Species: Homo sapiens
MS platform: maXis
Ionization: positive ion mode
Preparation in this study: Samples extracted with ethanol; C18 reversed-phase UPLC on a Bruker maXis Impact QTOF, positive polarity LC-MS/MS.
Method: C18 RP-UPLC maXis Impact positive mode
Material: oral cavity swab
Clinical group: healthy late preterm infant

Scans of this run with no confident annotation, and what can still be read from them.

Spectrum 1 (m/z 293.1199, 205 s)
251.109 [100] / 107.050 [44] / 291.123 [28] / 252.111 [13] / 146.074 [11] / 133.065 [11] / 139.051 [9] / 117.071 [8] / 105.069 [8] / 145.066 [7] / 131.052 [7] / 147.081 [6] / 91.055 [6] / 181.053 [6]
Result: Best ion formula, uncertain: C19H17O3+. This scan alone may not settle the call. Confidence 0.59.
Peaks:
  251.109 C17H15O2+ (loss of C2H2O)
  147.081 C10H11O+ (loss of C9H6O2)
  145.066 C10H9O+ (loss of C9H8O2)
  133.065 C9H9O+ (loss of C10H8O2)
  117.071 C9H9+ (loss of C10H8O3)
  107.050 C7H7O+ (loss of C12H10O2)
  105.069 C8H9+ (loss of C11H8O3)
  91.055 C7H7+

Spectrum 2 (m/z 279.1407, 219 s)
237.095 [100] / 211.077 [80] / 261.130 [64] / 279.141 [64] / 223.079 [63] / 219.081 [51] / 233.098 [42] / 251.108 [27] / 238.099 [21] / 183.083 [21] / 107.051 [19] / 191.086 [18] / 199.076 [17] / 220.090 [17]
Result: Best ion formula, uncertain: C19H19O2+. Possibly formed in the source. Confidence 0.77.
Peaks:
  279.141 C19H19O2+ precursor
  261.130 C19H17O+ (loss of H2O)
  251.108 C17H15O2+ (loss of C2H4)
  233.098 C17H13O+ (loss of C2H6O)
  219.081 C16H11O+ (loss of C3H8O)
  211.077 C14H11O2+ (loss of C5H8)
  199.076 C13H11O2+ (loss of C6H8)
  191.086 C15H11+ (loss of C4H8O2)
  107.051 C7H7O+ (loss of C12H12O)

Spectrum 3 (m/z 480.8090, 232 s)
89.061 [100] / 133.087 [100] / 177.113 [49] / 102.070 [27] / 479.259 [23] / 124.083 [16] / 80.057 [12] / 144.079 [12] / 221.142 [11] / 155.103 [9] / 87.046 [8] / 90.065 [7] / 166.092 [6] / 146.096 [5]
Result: Small ions: 89.061 C4H9O2+, 87.046 C4H7O2+. Commonly read as 89.061 (polyethylene glycol unit), though other structures fit. No formula scored well. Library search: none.

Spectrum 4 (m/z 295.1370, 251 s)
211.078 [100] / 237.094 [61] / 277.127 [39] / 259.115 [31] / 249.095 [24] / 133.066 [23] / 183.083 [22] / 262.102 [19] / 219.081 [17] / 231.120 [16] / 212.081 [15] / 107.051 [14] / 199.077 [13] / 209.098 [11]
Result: Likely formula C19H18O3 ([M+H]+, ion C19H19O3+).

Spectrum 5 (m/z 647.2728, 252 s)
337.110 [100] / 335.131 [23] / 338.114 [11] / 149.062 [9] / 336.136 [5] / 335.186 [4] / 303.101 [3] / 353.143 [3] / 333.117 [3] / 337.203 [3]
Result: Ranked ion formulas (unconfirmed): C30H47O13S+ (score 0.11, explains 94%). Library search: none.

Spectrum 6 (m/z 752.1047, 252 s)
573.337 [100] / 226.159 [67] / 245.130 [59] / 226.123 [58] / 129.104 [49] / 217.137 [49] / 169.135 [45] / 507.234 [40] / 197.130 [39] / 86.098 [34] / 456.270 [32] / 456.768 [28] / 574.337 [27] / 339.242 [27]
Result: Small ions: 169.135 C9H17N2O+, 86.098 C5H12N+. Commonly read as 86.098 (leucine or isoleucine immonium), though other structures fit. No formula scored well. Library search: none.

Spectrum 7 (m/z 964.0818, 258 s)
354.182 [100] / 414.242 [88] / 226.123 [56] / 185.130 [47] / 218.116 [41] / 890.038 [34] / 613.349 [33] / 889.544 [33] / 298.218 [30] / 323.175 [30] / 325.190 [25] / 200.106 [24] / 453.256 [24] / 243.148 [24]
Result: No formula scored well. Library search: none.

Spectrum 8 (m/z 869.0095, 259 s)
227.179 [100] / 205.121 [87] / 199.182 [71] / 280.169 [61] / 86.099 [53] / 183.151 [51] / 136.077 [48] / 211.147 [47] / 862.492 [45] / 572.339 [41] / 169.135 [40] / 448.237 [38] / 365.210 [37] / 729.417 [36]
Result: Small ions: 169.135 C9H17N2O+. No formula scored well. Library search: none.

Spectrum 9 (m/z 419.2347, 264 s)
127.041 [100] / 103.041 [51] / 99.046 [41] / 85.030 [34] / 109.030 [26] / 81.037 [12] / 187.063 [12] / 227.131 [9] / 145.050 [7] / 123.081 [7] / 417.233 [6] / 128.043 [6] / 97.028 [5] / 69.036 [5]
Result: Small ions: 99.046 C5H7O2+, 85.030 C4H5O2+. No formula scored well. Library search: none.

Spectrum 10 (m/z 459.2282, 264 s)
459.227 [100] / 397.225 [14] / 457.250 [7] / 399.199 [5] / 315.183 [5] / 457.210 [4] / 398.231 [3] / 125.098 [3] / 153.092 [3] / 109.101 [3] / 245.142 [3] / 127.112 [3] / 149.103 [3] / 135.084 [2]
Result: Small ions: 125.098 C8H13O+. No formula scored well. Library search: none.

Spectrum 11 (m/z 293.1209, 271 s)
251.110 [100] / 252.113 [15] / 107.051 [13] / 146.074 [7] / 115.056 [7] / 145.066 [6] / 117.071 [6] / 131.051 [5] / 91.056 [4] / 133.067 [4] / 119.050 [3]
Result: Ion formula C19H17O3+; adduct and structure open. Some main peaks are unassigned, so the spectrum may be mixed.

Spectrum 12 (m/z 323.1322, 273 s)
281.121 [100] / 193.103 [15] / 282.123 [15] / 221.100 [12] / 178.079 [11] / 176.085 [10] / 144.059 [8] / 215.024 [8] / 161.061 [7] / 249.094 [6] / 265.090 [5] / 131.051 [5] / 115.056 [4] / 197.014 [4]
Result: Best ion formula, uncertain: C20H19O4+. Some main peaks are unassigned, so the spectrum may be mixed.
